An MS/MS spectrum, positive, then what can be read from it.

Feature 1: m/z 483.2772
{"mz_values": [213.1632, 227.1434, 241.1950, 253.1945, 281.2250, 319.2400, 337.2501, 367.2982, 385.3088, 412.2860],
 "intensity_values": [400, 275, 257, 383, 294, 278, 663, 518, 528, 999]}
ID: Composition C26H43O6S+; not identified further. This scan alone may not settle the call. Eluted at 4.5 min.

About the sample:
Species named by the depositors: Chordata
MS platform: maXis
Material: feces (bile acid extract)
Method: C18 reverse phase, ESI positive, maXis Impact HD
Extract: methanol (100%)
Health: no disease reported
Animal group: birds
Data set: TEST Bile Acids
